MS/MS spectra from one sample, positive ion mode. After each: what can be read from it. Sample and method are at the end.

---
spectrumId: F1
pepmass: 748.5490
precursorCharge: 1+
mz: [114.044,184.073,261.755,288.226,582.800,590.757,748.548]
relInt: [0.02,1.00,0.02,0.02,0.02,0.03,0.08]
ion: [null,"C5H15NO4P+",null,null,null,null,"C40H79NO9P+ (precursor)"]
-> A weak lead: PS O-34:1, C40H78NO9P, [M+H]+. (p = 0.63).

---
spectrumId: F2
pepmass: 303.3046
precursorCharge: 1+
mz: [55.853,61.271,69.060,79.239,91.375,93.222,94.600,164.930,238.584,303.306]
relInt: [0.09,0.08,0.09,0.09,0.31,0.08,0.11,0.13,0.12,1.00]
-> Ion formula C22H39+; adduct and structure open. Possibly formed in the source.

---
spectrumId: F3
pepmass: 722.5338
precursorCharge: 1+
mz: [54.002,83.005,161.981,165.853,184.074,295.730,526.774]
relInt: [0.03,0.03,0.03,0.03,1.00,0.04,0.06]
ion: [null,null,null,null,"C5H15NO4P+",null,null]
-> Ion C38H77NO9P+, likely [M+H]+ of C38H76NO9P; structure open. (p = 0.72).

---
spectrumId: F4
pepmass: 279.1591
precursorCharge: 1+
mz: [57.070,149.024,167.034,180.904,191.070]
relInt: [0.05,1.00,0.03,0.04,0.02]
ion: ["C4H9+","C8H5O3+",null,null,null]
-> Tentatively MEHP, CCCCC(CC)COC(=O)c1ccccc1C(=O)O (C16H22O4, [M+H]+). Likely class: Benzene and substituted derivatives. (p = 0.65).
Chance of each structure for C16H22O4 [M+H]+: MEHP, CCCCC(CC)COC(=O)c1ccccc1C(=O)O 0.65; Octyl hydrogen phthalate, CCCCCCCCOC(=O)c1ccccc1C(=O)O 0.04; not listed 0.31

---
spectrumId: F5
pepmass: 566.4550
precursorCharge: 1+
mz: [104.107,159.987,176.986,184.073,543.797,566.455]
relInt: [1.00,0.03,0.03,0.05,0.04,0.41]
ion: ["C5H14NO+",null,null,"C5H15NO4P+",null,"C30H65NO6P+ (precursor)"]
-> Likely the lipid LPC O-22:0 (C30H64NO6P, [M+H]+). (p = 0.81).

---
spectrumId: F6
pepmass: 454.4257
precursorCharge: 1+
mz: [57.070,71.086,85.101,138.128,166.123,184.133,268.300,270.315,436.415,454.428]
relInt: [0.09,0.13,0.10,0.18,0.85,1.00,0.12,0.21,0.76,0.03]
ion: ["C4H9+","C5H11+","C6H13+","C9H16N+","C10H16NO+","C10H18NO2+","C18H38N+","C18H40N+","C28H54NO2+","C28H56NO3+ (precursor)"]
-> Tentatively 10-(octadecylamino)-10-oxodecanoic acid, CCCCCCCCCCCCCCCCCCNC(=O)CCCCCCCCC(=O)O or a related isomer (C28H55NO3, [M+H]+). (p = 0.70).
Chance of each structure for C28H55NO3 [M+H]+: 10-(octadecylamino)-10-oxodecanoic acid, CCCCCCCCCCCCCCCCCCNC(=O)CCCCCCCCC(=O)O 0.70; not listed 0.30

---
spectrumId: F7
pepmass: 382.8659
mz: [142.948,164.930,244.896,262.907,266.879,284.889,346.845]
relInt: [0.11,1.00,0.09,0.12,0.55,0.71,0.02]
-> Reads as inorganic or metal-containing ion. (p = 0.80).

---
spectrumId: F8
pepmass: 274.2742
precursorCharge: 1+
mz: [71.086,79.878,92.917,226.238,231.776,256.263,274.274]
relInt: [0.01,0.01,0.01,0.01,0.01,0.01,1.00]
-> Ion formula C16H36NO2+; adduct and structure open.

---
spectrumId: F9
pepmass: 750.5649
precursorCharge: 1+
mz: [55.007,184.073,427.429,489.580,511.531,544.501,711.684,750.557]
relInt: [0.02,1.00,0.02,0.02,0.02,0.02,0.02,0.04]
ion: [null,"C5H15NO4P+",null,null,null,null,null,"C40H81NO9P+ (precursor)"]
-> Best ion formula, uncertain: C40H81NO9P+. (p = 0.82).
Chance of each structure for C40H81NO9P [M]+: CCCCCCCCCCCCCCCC(=O)OC(C(=O)CCCCCCCCCCCCCCC)C(COP(=O)(O)OCC[N+](C)(C)C)OO 0.17; not listed 0.83

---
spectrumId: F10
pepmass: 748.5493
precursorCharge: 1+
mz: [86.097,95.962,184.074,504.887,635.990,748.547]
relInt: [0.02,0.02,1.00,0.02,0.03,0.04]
ion: [null,null,"C5H15NO4P+",null,null,"C40H79NO9P+ (precursor)"]
-> A weak lead: PS O-34:1, C40H78NO9P, [M+H]+. (p = 0.68).

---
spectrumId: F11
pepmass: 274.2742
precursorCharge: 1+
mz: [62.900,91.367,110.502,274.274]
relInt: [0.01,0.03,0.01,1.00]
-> Ion formula C16H36NO2+; adduct and structure open. A better scan would help confirm this.

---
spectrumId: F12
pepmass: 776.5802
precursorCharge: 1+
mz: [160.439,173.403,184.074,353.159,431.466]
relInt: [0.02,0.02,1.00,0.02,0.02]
ion: [null,null,"C5H15NO4P+",null,null]
-> A weak lead: PC 34:1;O, C42H82NO9P, [M+H]+. (p = 0.51).

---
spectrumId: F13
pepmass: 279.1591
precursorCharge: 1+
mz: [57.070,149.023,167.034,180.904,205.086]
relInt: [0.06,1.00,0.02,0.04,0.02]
ion: ["C4H9+","C8H5O3+",null,null,null]
-> Tentatively Dibutyl phthalate, CCCCOC(=O)c1ccccc1C(=O)OCCCC or a related isomer (C16H22O4, [M+H]+). Likely class: Benzene and substituted derivatives. (p = 0.67).
Chance of each structure for C16H22O4 [M+H]+: Dibutyl phthalate, CCCCOC(=O)c1ccccc1C(=O)OCCCC 0.67; Diisobutyl phthalate, CC(C)COC(=O)c1ccccc1C(=O)OCC(C)C 0.09; not listed 0.24

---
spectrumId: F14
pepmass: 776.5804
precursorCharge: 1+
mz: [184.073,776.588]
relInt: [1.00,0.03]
ion: ["C5H15NO4P+","C42H83NO9P+ (precursor)"]
-> A weak lead: PC 34:1;O, C42H82NO9P, [M+H]+. (p = 0.66).

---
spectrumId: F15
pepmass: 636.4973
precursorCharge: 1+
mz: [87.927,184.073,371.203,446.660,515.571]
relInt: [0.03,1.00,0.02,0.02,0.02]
ion: [null,"C5H15NO4P+",null,null,null]
-> Ion C34H71NO7P+, likely [M+H]+ of C34H70NO7P; structure open. Likely class: Glycerophospholipids. (p = 0.83).

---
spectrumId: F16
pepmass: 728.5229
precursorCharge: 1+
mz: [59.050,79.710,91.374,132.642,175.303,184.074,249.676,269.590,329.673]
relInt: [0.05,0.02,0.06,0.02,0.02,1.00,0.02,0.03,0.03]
ion: ["C3H7O+",null,null,null,null,"C5H15NO4P+",null,null,null]
-> Ion C40H75NO8P+, likely [M+H]+ of C40H74NO8P; structure open. Likely class: Glycerophospholipids. (p = 0.89).

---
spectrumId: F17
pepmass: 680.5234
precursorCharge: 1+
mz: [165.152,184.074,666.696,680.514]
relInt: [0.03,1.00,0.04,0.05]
ion: [null,"C5H15NO4P+",null,null]
-> Best ion formula, uncertain: C36H75NO8P+. (p = 0.85).
Chance of each structure for C36H75NO8P [M]+: CCCCCCCCCCCCCCCCCC(O)OCC(COP(=O)(O)OCC[N+](C)(C)C)OC(=O)CCCCCCCCC 0.12; CCCCCCCCCCCCCCCC(O)OCC(COP(=O)(O)OCC[N+](C)(C)C)OC(=O)CCCCCCCCCCC 0.06; CCCCCCCCCCCCCCCC(=O)OCC(COP(=O)(O)OCC[N+](C)(C)C)OC(O)CCCCCCCCCCC 0.04; not listed 0.78

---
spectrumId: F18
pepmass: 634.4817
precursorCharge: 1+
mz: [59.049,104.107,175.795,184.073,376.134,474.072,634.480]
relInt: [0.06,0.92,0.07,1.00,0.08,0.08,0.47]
ion: ["C3H7O+","C5H14NO+",null,"C5H15NO4P+",null,null,"C34H69NO7P+ (precursor)"]
-> Ion C34H69NO7P+, likely [M+H]+ of C34H68NO7P; structure open. Likely class: Glycerophospholipids. (p = 0.91).

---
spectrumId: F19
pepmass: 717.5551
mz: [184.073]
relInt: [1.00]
ion: ["C5H15NO4P+"]
-> Best ion formula, uncertain: C39H78N2O7P+. (p = 0.60).

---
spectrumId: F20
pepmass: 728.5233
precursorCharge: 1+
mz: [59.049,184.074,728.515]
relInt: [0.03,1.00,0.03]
ion: [null,"C5H15NO4P+","C40H75NO8P+ (precursor)"]
-> Ion C40H75NO8P+, likely [M+H]+ of C40H74NO8P; structure open. (p = 0.88).

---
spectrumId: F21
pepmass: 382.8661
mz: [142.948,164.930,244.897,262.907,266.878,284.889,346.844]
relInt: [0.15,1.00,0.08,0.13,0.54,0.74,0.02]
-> Reads as inorganic or metal-containing ion. (p = 0.80).

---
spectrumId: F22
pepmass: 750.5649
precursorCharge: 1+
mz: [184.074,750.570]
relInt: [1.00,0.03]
ion: ["C5H15NO4P+","C40H81NO9P+ (precursor)"]
-> Likely the lipid PC 32:0;O (C40H80NO9P, [M+H]+). (p = 0.71).

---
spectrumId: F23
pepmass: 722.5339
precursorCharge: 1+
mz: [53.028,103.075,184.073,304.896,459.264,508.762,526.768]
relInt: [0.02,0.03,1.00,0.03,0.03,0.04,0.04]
ion: [null,null,"C5H15NO4P+",null,null,null,null]
-> Likely the lipid PS O-32:0 (C38H76NO9P, [M+H]+). (p = 0.89).

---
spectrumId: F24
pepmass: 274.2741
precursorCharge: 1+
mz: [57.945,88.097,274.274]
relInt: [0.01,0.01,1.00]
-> Ion formula C16H36NO2+; adduct and structure open. A better scan would help confirm this.

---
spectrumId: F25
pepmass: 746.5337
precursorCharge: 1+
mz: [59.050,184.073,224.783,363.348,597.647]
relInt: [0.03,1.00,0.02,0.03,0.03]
ion: [null,"C5H15NO4P+",null,null,null]
-> Likely the lipid PC 32:2;O (C40H76NO9P, [M+H]+). (p = 0.81).

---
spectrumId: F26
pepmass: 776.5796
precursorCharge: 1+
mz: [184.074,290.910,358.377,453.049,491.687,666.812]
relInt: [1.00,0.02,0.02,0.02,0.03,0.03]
ion: ["C5H15NO4P+",null,null,null,null,null]
-> A weak lead: PC 34:1;O, C42H82NO9P, [M+H]+. (p = 0.51).

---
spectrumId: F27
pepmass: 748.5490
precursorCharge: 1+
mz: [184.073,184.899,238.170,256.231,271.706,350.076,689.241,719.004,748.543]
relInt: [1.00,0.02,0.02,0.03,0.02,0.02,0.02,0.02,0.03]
ion: ["C5H15NO4P+",null,null,null,null,null,null,null,"C40H79NO9P+ (precursor)"]
-> A weak lead: PS O-34:1, C40H78NO9P, [M+H]+. (p = 0.68).

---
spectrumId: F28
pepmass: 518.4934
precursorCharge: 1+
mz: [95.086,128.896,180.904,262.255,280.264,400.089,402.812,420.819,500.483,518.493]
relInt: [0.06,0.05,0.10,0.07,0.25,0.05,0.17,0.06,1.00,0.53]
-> Losses from the precursor: H2O to 500.483. Formula candidates: C34H64NO2+, score 0.90. If C34H64NO2+: fragment formulas: 500.483 C34H62NO+, 280.264 C18H34NO+, 95.086 C7H11+. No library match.

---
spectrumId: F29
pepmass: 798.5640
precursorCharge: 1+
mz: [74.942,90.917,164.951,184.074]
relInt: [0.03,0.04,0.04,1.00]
ion: [null,null,null,"C5H15NO4P+"]
-> Ion C44H81NO9P+, likely [M+H]+ of C44H80NO9P; structure open. Likely class: Glycerophospholipids. (p = 0.82).

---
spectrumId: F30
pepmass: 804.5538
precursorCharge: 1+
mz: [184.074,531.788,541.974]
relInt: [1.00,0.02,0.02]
ion: ["C5H15NO4P+",null,null]
-> Ion C46H79NO8P+, likely [M+H]+ of C46H78NO8P; structure open. Likely class: Glycerophospholipids. (p = 0.90).

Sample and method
Sample origin: Homo sapiens
Acquired on: Thermo Q Exactive Orbitrap
Run details: material: prostate cancer cells; genotype: THEM6 knockout 2 (CRISPR); extract: butanol-methanol 1:1; strain: 22Rv1; condition: 22rv1_T6_KO2; chromatography: Reversed phase; Acquity CSH C18 (100 x 2.1mm, 1.7um)
Dataset: THEM6-mediated lipid remodelling sustains stress resistance in cancer (Part 2)
